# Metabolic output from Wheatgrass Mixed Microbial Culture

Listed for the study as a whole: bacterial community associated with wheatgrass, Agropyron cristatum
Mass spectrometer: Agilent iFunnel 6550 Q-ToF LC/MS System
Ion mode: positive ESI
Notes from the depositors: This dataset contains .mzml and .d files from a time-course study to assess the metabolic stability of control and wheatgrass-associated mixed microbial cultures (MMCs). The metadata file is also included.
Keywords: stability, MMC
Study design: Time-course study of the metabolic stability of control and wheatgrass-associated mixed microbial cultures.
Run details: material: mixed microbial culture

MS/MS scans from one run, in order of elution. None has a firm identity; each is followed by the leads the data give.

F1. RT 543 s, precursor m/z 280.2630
53.0380/14 [C4H5+]
55.0540/100 [C4H7+]
67.0543/38 [C5H7+]
69.0701/23 [C5H9+]
79.0544/25 [C6H7+]
80.0498/13 [C5H6N+]
82.0649/31 [C5H8N+]
93.0688/12 [C7H9+]
94.0642/28 [C6H8N+]
96.0817/28
98.0597/94 [C5H8NO+]
99.0679/36
108.0810/17 [C7H10N+]
109.0880/13
-> C18H34NO+; most likely C18H33NO as [M+H]+. No structure assigned. Estimated probability 0.84.

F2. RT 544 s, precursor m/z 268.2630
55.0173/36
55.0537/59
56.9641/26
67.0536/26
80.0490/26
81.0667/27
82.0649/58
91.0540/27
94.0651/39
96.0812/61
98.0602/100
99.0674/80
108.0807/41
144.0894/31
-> Tentative formulas, best first: C17H34NO+ (68% of fragment height). If C17H34NO+: assigned ions: 108.0807 C7H10N+, 98.0602 C5H8NO+, 96.0812 C6H10N+, 94.0651 C6H8N+, 91.0540 C7H7+, 82.0649 C5H8N+, 80.0490 C5H6N+, 67.0536 C5H7+, 55.0537 C4H7+, 55.0173 C3H3O+. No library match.

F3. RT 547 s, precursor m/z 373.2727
55.0539/75 [C4H7+]
57.0696/46 [C4H9+]
67.0538/50 [C5H7+]
79.0537/65 [C6H7+]
81.0703/56 [C6H9+]
91.0536/61 [C7H7+]
93.0697/39 [C7H9+]
95.0854/100 [C7H11+]
105.0690/77 [C8H9+]
107.0858/45 [C8H11+]
119.0854/57 [C9H11+]
123.0787/33
131.0838/29
133.1004/32 [C10H13+]
-> C24H37O3+; most likely C24H36O3 as [M+H]+. No structure assigned. Likely class: Steroids and steroid derivatives. Estimated probability 0.81.

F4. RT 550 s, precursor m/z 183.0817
51.0227/49 [C4H3+]
56.9412/3
65.0384/4
77.0386/100 [C6H5+]
78.0419/5
89.0375/7 [C7H5+ loss of C6H6O]
95.0494/5 [C6H7O+ loss of C7H4]
105.0449/9
115.0541/10 [C9H7+ loss of C4H4O]
-> C13H11O+; most likely C13H10O as [M+H]+. No structure assigned. Estimated probability 0.84.
Ranked candidates for C13H10O [M+H]+: Benzophenone, O=C(c1ccccc1)c1ccccc1, p=0.22 | something else, p=0.78

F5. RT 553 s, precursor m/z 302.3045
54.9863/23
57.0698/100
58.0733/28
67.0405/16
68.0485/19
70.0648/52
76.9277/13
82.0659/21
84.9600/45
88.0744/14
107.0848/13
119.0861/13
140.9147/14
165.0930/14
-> Composition C18H40NO2+; not identified further.

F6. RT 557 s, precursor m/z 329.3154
53.0394/9 [C4H5+]
57.0698/100 [C4H9+]
58.0655/18 [C3H8N+]
58.0715/15
67.0533/17 [C5H7+]
69.0682/10
71.0850/28 [C5H11+]
77.0388/7 [C6H5+]
81.0696/17 [C6H9+]
84.9600/14
95.0676/7
95.0847/10 [C7H11+]
118.0202/11
154.0645/9
-> Tentative composition C19H41N2O2+. Estimated probability 0.83.

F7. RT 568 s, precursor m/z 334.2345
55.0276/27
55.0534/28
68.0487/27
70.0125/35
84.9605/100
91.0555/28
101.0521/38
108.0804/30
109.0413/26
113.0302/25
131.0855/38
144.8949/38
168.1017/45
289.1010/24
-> By mass alone: 131.0855 C10H11+, 108.0804 C7H10N+, 68.0487 C4H6N+, 55.0534 C4H7+. No confident formula. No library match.

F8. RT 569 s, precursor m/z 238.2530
55.0538/17 [C4H7+]
56.9638/7
57.0688/8 [C4H9+]
67.0425/9
68.0492/39 [C4H6N+]
69.0689/4
79.0537/4
80.0493/6
81.0550/4
82.0650/100 [C5H8N+]
83.0727/26
84.0795/6
96.0807/21 [C6H10N+]
97.0831/5
-> Tentatively 5-methyl-4-undecyl-3,4-dihydro-2H-pyrrole, CCCCCCCCCCCC1CCN=C1C or a related isomer (C16H31N, [M+H]+). Estimated probability 0.52.
Ranked candidates for C16H31N [M+H]+: 5-methyl-4-undecyl-3,4-dihydro-2H-pyrrole, CCCCCCCCCCCC1CCN=C1C, p=0.52 | 5-dodecyl-2,3-dihydro-1H-pyrrole, CCCCCCCCCCCCC1=CCCN1, p=0.03 | something else, p=0.45

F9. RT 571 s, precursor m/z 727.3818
177.0880/66
207.0986/46
310.1471/16
337.1586/100
338.1606/17
367.1695/8
369.1843/45
370.1868/9
381.1850/18
413.2098/37
414.2135/7
622.3013/21 [C23H41N11NaO8+]
695.3535/13 [C26H48N12NaO9+ loss of CH4O]
727.3795/32 [C27H52N12NaO10+ (precursor)]
-> Tentative composition C27H52N12NaO10+. Estimated probability 0.52.
Ranked candidates for C27H52N12O10 [M+Na]+: COCN(COC)c1nc(N(COC)COC)nc(N(COC)CN(COC)c2nc(N(COC)COC)nc(N(COC)COC)n2)n1, p=0.46 | something else, p=0.54

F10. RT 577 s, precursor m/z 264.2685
55.0540/24 [C4H7+]
67.0416/5
67.0540/8 [C5H7+]
68.0494/27 [C4H6N+]
69.0699/4
79.0542/4
81.0573/6
81.0686/3
82.0655/87 [C5H8N+]
83.0730/25
84.0806/5 [C5H10N+]
96.0811/100 [C6H10N+]
97.0852/7
110.0965/18 [C7H12N+]
-> C18H34N+; most likely C18H33N as [M+H]+. No structure assigned. Estimated probability 0.79.

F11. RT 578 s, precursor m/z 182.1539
51.0227/4
55.0539/6 [C4H7+]
67.0418/13
67.0534/5 [C5H7+]
68.0491/30 [C4H6N+]
82.0652/100 [C5H8N+]
83.0712/8
96.0810/11 [C6H10N+ loss of C5H10O]
115.0541/4
-> C11H20NO+; most likely C11H19NO as [M+H]+. No structure assigned. Estimated probability 0.86.

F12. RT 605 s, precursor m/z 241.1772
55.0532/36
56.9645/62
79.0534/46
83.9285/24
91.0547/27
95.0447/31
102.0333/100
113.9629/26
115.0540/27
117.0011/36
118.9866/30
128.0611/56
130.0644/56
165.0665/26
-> By mass alone: 79.0534 C6H7+. No confident formula. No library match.

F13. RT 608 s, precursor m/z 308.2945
55.0540/77 [C4H7+]
67.0541/23 [C5H7+]
69.0699/22 [C5H9+]
70.0658/12 [C4H8N+]
80.0498/10 [C5H6N+]
81.0699/12 [C6H9+]
82.0652/30 [C5H8N+]
94.0651/16 [C6H8N+]
96.0808/49 [C6H10N+]
98.0600/100 [C5H8NO+]
99.0676/71
108.0808/16 [C7H10N+]
110.0962/11 [C7H12N+]
126.0908/13 [C7H12NO+]
-> C20H38NO+; most likely C20H37NO as [M+H]+. No structure assigned. Estimated probability 0.81.

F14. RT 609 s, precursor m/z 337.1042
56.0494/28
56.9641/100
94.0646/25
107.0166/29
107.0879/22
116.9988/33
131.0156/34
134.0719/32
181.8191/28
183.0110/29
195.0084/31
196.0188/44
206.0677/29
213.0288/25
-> By mass alone: 94.0646 C6H8N+, 56.0494 C3H6N+. No confident formula. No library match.

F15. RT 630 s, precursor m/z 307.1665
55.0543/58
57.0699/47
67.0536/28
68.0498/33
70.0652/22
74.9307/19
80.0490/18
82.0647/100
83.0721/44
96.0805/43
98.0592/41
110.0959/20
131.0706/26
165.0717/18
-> By mass alone: 131.0706 C6H11O3+, 110.0959 C7H12N+, 96.0805 C6H10N+, 82.0647 C5H8N+, 80.0490 C5H6N+, 70.0652 C4H8N+, 68.0498 C4H6N+, 67.0536 C5H7+, 57.0699 C4H9+, 55.0543 C4H7+. Commonly read as 70.0652 (proline immonium), though other structures fit. No confident formula. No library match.

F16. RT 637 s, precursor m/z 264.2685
55.0539/19 [C4H7+]
57.0695/8 [C4H9+]
67.0415/6
67.0532/4
68.0493/33 [C4H6N+]
69.0699/3
82.0654/100 [C5H8N+]
83.0729/32
84.0808/10 [C5H10N+]
96.0808/25 [C6H10N+]
110.0963/9 [C7H12N+]
-> C18H34N+; most likely C18H33N as [M+H]+. No structure assigned. Estimated probability 0.79.

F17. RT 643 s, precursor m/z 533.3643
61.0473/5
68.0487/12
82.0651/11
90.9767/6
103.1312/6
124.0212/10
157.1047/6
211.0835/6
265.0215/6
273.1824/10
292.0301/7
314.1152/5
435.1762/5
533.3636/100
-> By mass alone: 82.0651 C5H8N+, 68.0487 C4H6N+. No confident formula. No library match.

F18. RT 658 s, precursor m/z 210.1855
55.0540/14 [C4H7+]
65.0384/8 [C5H5+]
67.0414/8
67.0538/10 [C5H7+]
68.0493/36 [C4H6N+]
79.0543/3
82.0652/100 [C5H8N+]
83.0723/18
84.0793/3
96.0805/13 [C6H10N+]
109.0100/5
110.0959/4
-> Tentative composition C13H24NO+. Estimated probability 0.65.

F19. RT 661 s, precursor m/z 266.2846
55.0539/19 [C4H7+]
57.0695/8 [C4H9+]
65.0385/4 [C5H5+]
67.0411/6
67.0535/5 [C5H7+]
68.0489/30 [C4H6N+]
70.0650/5 [C4H8N+]
82.0653/100 [C5H8N+]
83.0728/28
84.0809/10 [C5H10N+]
96.0802/22 [C6H10N+]
98.9839/4
110.0956/8 [C7H12N+]
-> Tentatively 5-methyl-4-tridecyl-3,4-dihydro-2H-pyrrole, CCCCCCCCCCCCCC1CCN=C1C or a related isomer (C18H35N, [M+H]+). Estimated probability 0.58.
Ranked candidates for C18H35N [M+H]+: 5-methyl-4-tridecyl-3,4-dihydro-2H-pyrrole, CCCCCCCCCCCCCC1CCN=C1C, p=0.58 | 6-tridecyl-2,3,4,5-tetrahydropyridine, CCCCCCCCCCCCCC1=NCCCC1, p=0.05 | something else, p=0.37

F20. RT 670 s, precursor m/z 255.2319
55.0176/9 [C3H3O+]
55.0540/100 [C4H7+]
56.0568/8
57.0334/7 [C3H5O+]
57.0693/25 [C4H9+]
58.0731/4
67.0536/14 [C5H7+]
69.0697/29 [C5H9+]
79.0538/7 [C6H7+]
81.0699/16 [C6H9+]
84.9596/5
91.0539/17 [C7H7+]
105.0688/8 [C8H9+]
115.0543/4
-> C16H31O2+; most likely C16H30O2 as [M+H]+. No structure assigned. Estimated probability 0.78.

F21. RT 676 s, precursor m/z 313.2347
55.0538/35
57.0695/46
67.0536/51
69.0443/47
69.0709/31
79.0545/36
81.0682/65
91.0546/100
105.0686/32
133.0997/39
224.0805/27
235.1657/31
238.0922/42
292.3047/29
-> By mass alone: 91.0546 C7H7+, 79.0545 C6H7+, 69.0443 C3H5N2+, 67.0536 C5H7+, 57.0695 C4H9+, 55.0538 C4H7+. Commonly read as 91.0546 (benzyl or tropylium), though other structures fit. No confident formula. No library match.

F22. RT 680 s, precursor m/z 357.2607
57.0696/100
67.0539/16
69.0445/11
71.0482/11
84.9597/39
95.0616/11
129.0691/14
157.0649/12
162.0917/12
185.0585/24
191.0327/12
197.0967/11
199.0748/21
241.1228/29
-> By mass alone: 129.0691 C10H9+, 69.0445 C3H5N2+, 67.0539 C5H7+, 57.0696 C4H9+. No confident formula. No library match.

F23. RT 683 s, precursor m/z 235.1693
55.0177/9 [C3H3O+]
55.0538/31 [C4H7+]
56.9643/46
57.0699/100 [C4H9+]
63.0218/15 [C5H3+]
65.0390/9 [C5H5+]
67.0539/14 [C5H7+]
77.0386/29 [C6H5+]
79.0541/15 [C6H7+]
82.0657/12
91.0539/19 [C7H7+]
105.0445/13
107.0506/10
179.0838/15
-> C15H23O2+; most likely C15H22O2 as [M+H]+. No structure assigned. Estimated probability 0.89.
Ranked candidates for C15H22O2 [M+H]+: 3,5-Ditert-butyl-4-hydroxybenzaldehyde, CC(C)(C)c1cc(C=O)cc(C(C)(C)C)c1O, p=0.26 | 3,5-Di-tert-butylsalicylaldehyde, CC(C)(C)c1cc(C=O)c(O)c(C(C)(C)C)c1, p=0.17 | CC(C)(C)c1cc(C=O)cc(C(C)(C)CO)c1 (in silico), p=0.06 | something else, p=0.51

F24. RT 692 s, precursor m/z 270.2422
53.0379/5 [C4H5+]
55.0538/38 [C4H7+]
56.9641/10
57.0328/11 [C3H5O+]
57.0694/11 [C4H9+]
60.0439/100 [C2H6NO+]
65.0387/7 [C5H5+]
67.0541/33 [C5H7+]
69.0694/11 [C5H9+]
79.0541/11 [C6H7+]
81.0697/9 [C6H9+]
91.0526/4
105.0687/6 [C8H9+]
115.0541/5
-> C16H32NO2+; most likely C16H31NO2 as [M+H]+. No structure assigned. Estimated probability 0.73.

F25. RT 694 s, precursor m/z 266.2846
55.0538/29 [C4H7+]
56.0487/4 [C3H6N+]
57.0700/9 [C4H9+]
67.0413/7
67.0539/5 [C5H7+]
68.0495/28 [C4H6N+]
69.0701/5 [C5H9+]
82.0651/100 [C5H8N+]
83.0729/35
84.0798/8 [C5H10N+]
84.9604/6
91.0543/5
96.0804/20 [C6H10N+]
110.0955/4 [C7H12N+]
-> Tentatively 5-methyl-4-tridecyl-3,4-dihydro-2H-pyrrole, CCCCCCCCCCCCCC1CCN=C1C or a related isomer (C18H35N, [M+H]+). Estimated probability 0.57.
Ranked candidates for C18H35N [M+H]+: 5-methyl-4-tridecyl-3,4-dihydro-2H-pyrrole, CCCCCCCCCCCCCC1CCN=C1C, p=0.57 | 6-tridecyl-2,3,4,5-tetrahydropyridine, CCCCCCCCCCCCCC1=NCCCC1, p=0.05 | something else, p=0.38

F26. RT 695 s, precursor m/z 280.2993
55.0539/47 [C4H7+]
57.0693/11 [C4H9+]
65.0375/4 [C5H5+]
67.0539/20 [C5H7+]
68.0491/22 [C4H6N+]
69.0701/4 [C5H9+]
70.0647/5 [C4H8N+]
79.0538/10 [C6H7+]
81.0700/13 [C6H9+]
82.0652/100 [C5H8N+]
83.0730/31
84.0801/9 [C5H10N+]
96.0802/30 [C6H10N+]
97.0860/9
-> C19H38N+; most likely C19H37N as [M+H]+. No structure assigned. Estimated probability 0.75.
Ranked candidates for C19H37N [M+H]+: CCCCCCCCCCCCCCC1CCN=C1C (in silico), p=0.11 | 6-tetradecyl-2,3,4,5-tetrahydropyridine, CCCCCCCCCCCCCCC1=NCCCC1, p=0.06 | something else, p=0.83

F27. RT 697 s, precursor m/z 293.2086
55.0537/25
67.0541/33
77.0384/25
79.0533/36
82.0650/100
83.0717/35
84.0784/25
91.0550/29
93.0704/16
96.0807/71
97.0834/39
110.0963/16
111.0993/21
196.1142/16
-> By mass alone: 93.0704 C7H9+, 82.0650 C5H8N+, 77.0384 C6H5+, 67.0541 C5H7+, 55.0537 C4H7+. No confident formula. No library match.

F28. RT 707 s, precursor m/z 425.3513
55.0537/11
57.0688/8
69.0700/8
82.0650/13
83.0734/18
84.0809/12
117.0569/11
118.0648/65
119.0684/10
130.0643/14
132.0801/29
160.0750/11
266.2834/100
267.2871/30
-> By mass alone: 132.0801 C9H10N+, 130.0643 C9H8N+, 118.0648 C8H8N+, 84.0809 C5H10N+, 82.0650 C5H8N+, 69.0700 C5H9+, 55.0537 C4H7+. Tentative formulas, best first: C28H45N2O+ (80% of fragment height). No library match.

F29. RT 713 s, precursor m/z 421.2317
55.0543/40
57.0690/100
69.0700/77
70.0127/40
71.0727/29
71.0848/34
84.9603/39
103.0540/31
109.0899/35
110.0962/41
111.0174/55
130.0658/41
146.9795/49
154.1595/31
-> By mass alone: 154.1595 C10H20N+, 110.0962 C7H12N+, 103.0540 C8H7+, 71.0848 C5H11+, 69.0700 C5H9+, 57.0690 C4H9+, 55.0543 C4H7+. No confident formula. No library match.
